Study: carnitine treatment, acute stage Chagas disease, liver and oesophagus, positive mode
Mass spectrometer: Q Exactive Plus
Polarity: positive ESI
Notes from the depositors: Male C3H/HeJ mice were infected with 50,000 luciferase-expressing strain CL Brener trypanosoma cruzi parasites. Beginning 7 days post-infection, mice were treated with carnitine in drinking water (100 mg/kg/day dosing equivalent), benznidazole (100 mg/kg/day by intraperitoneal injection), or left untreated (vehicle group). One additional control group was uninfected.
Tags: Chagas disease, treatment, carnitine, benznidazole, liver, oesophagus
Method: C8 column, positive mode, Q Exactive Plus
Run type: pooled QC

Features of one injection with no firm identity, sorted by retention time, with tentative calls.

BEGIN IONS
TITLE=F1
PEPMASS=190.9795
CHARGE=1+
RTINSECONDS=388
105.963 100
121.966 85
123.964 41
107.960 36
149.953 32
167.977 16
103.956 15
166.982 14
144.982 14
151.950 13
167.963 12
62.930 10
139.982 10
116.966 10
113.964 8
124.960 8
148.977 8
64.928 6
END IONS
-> Reads as inorganic or metal-containing ion.

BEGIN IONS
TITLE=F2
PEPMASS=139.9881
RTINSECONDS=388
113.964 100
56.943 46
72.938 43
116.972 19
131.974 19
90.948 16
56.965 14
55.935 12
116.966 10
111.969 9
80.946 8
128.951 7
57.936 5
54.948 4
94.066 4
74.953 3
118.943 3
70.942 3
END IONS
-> Reads as inorganic or metal-containing ion.

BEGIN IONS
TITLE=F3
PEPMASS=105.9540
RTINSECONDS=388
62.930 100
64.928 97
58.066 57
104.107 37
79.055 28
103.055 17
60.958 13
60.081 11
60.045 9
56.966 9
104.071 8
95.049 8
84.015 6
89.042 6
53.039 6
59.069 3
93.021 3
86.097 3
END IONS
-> Not annotated.

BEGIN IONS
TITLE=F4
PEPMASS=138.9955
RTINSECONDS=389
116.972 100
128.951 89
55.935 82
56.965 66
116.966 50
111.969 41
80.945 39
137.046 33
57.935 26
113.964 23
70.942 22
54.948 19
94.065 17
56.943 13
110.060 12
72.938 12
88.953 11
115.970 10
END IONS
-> Reads as inorganic or metal-containing ion.

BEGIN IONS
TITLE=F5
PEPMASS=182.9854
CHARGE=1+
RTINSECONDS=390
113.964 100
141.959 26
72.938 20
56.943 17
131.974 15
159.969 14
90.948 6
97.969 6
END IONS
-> Reads as inorganic or metal-containing ion.

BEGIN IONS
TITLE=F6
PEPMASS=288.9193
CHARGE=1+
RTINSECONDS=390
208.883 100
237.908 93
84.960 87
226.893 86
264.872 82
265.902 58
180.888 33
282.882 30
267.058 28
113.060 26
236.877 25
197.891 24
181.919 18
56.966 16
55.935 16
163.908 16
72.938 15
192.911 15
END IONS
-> Reads as inorganic or metal-containing ion.

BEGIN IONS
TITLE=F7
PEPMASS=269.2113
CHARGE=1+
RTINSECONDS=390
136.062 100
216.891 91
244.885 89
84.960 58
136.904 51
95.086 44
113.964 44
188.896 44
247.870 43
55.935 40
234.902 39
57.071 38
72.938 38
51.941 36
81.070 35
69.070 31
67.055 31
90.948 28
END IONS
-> Ion formula C16H29O3+; adduct and structure open. A better scan would help confirm this. Some main peaks are unassigned, so the spectrum may be mixed.

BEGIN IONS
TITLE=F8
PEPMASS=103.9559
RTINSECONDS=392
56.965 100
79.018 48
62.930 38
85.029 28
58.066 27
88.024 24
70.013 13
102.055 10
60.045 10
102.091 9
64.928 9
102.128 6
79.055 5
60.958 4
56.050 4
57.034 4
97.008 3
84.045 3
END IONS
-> Unknown.

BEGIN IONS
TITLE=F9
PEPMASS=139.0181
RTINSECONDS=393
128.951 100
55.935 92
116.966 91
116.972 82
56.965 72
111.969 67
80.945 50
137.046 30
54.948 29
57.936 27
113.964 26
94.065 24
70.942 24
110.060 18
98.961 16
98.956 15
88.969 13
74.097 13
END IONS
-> Reads as inorganic or metal-containing ion.

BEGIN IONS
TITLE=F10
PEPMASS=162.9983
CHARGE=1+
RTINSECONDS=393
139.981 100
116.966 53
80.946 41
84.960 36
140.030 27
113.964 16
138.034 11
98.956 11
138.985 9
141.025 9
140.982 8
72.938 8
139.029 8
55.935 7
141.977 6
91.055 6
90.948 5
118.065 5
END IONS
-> Reads as inorganic or metal-containing ion.

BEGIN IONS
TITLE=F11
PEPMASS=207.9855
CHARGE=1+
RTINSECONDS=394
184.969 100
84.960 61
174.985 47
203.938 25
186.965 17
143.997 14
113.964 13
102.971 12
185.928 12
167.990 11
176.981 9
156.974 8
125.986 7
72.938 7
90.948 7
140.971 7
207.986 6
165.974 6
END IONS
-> Reads as inorganic or metal-containing ion. A better scan would help confirm this.

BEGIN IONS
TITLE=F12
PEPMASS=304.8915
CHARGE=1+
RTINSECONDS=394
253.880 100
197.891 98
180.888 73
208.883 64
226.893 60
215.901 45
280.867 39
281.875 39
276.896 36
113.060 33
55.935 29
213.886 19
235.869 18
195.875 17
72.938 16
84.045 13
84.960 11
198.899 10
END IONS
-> Reads as inorganic or metal-containing ion.

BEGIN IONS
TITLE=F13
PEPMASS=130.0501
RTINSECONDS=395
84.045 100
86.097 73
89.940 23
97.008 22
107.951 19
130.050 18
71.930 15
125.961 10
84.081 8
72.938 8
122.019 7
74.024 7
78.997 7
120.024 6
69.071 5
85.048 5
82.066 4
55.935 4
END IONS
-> [M+H]+ of C5H7NO3; probably Pyroglutamic acid, O=C1CCC(C(=O)O)N1 or a near isomer. Some main peaks are unassigned, so the spectrum may be mixed.

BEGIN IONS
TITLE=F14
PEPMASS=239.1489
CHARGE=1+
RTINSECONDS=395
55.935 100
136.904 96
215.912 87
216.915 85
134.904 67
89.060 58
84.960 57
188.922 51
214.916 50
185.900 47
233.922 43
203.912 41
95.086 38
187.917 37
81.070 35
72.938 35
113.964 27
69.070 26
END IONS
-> Tentative composition C10H23O6+. A better scan would help confirm this. Some main peaks are unassigned, so the spectrum may be mixed.

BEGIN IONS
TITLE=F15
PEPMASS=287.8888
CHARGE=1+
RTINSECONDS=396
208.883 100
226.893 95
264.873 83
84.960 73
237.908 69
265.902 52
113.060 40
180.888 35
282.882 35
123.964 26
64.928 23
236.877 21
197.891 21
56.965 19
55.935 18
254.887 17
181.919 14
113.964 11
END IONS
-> Reads as inorganic or metal-containing ion.
